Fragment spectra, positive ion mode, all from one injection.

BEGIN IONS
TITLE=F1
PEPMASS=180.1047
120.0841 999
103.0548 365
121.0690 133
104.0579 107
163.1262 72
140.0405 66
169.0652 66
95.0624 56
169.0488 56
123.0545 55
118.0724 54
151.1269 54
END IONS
Mass differences fit C2H4O2 to 120.0841. It comes off at 1.5 min.

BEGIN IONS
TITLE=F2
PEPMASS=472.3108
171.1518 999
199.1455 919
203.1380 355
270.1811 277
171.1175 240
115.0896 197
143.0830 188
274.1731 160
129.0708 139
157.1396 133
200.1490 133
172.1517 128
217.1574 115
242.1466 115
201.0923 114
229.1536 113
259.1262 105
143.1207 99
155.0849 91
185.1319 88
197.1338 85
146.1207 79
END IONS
Fragments with one fitting formula: 171.1175 C13H15+, 129.0708 C10H9+. It comes off at 3.0 min.

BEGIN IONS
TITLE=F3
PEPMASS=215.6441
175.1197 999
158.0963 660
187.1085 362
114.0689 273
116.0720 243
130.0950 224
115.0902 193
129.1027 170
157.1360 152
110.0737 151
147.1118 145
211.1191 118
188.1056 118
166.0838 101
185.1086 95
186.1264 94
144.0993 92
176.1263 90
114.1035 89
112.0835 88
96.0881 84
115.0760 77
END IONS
No confident match or formula. It comes off at 3.3 min.

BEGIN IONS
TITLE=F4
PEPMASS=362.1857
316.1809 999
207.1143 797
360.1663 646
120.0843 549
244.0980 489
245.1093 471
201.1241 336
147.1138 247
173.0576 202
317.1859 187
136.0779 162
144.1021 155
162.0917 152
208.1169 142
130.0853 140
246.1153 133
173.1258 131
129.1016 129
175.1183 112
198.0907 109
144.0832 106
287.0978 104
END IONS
Mass differences fit CH2O2 to 316.1809. It comes off at 3.5 min.

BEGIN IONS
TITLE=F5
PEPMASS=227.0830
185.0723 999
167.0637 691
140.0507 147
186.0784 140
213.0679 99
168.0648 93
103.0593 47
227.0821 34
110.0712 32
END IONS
Ranked ion formulas (unconfirmed): C11H16O3P+ (52% of fragment height). If right, neutral C11H15O3P, [M+H]+. Mass differences fit C2H2O to 185.0723, C2H4O2 to 167.0637. It comes off at 3.8 min.

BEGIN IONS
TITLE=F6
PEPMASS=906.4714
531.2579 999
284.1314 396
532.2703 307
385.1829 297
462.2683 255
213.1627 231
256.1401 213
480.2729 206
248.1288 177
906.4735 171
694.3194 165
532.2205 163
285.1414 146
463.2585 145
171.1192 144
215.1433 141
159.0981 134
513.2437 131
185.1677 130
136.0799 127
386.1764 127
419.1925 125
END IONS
Tentative composition C45H64N9O11+. It comes off at 3.8 min.
Peak assignments: 906.4735 C45H64N9O11+ (precursor); 248.1288 C14H18NO3+; 215.1433 C15H19O+; 213.1627 C16H21+
Candidates for C45H63N9O11 [M+H]+, with the chance of each: CCC(C)C(N)C(=O)NC(C(=O)NC(Cc1ccc(O)cc1)C(=O)N1CCCC1C(=O)NC(Cc1c[nH]c2ccccc12)C(=O)NC(C(=O)NC(CCC(N)=O)C(=O)O)C(C)O)C(C)C: 0.34; none of these: 0.66

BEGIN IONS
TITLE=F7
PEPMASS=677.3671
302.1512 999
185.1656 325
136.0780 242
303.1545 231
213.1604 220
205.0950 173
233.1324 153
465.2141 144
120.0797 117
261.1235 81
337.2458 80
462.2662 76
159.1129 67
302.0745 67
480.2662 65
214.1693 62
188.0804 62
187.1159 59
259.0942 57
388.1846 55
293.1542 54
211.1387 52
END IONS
C36H49N6O7+; most likely C36H48N6O7 as [M+H]+. No structure assigned. It comes off at 4.0 min.
Peak assignments: 462.2662 C29H36NO4+; 261.1235 C14H17N2O3+; 233.1324 C18H17+; 213.1604 C11H21N2O2+; 211.1387 C6H19N4O4+; 185.1656 C10H21N2O+; 159.1129 C7H15N2O2+; 120.0797 C8H10N+
Candidates for C36H48N6O7 [M+H]+, with the chance of each: CCC(C)C(N)C(=O)NC(C(=O)NC(Cc1ccc(O)cc1)C(=O)N1CCCC1C(=O)NC(Cc1c[nH]c2ccccc12)C(=O)O)C(C)C: 0.20; CCC(C)C(NC(=O)C(N)C(C)C)C(=O)NC(Cc1ccc(O)cc1)C(=O)N1CCCC1C(=O)NC(Cc1c[nH]c2ccccc12)C(=O)O (in silico): 0.13; none of these: 0.67

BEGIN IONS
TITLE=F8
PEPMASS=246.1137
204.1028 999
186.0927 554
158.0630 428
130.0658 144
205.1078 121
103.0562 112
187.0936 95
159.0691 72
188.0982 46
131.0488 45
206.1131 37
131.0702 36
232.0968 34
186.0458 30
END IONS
Mass differences fit C2H2O to 204.1028, C2H4O2 to 186.0927. Fragments with one fitting formula: 130.0658 C9H8N+. It comes off at 4.8 min.

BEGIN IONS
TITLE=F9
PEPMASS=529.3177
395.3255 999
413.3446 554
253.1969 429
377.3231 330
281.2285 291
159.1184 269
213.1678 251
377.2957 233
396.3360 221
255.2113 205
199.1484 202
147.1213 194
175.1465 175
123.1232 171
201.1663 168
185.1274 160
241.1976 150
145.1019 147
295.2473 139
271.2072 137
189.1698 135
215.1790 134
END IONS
The ion is C28H49O7S+. Likely class: Steroids and steroid derivatives. It comes off at 5.1 min.
Peak assignments: 413.3446 C25H49O2S+ loss of C3O5; 295.2473 C19H35S+; 255.2113 C19H27+; 215.1790 C16H23+; 213.1678 C13H25S+; 201.1663 C12H25S+; 199.1484 C15H19+; 159.1184 C12H15+; 147.1213 C8H19S+; 145.1019 C11H13+

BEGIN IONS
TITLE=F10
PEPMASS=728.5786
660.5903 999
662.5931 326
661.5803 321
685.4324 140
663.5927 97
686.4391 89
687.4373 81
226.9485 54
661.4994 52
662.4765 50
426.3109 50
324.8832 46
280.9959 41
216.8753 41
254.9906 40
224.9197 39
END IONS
Ranked ion formulas (unconfirmed): C45H78NO6+ (58% of fragment height). It comes off at 10.9 min.

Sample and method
Source given for the study: animalia
Mass spectrometer: maXis
Preparation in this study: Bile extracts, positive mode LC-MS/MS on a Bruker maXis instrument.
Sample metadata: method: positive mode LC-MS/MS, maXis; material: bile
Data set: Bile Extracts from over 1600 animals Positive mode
Tags: Bile Acids, Animals, Bile Salts
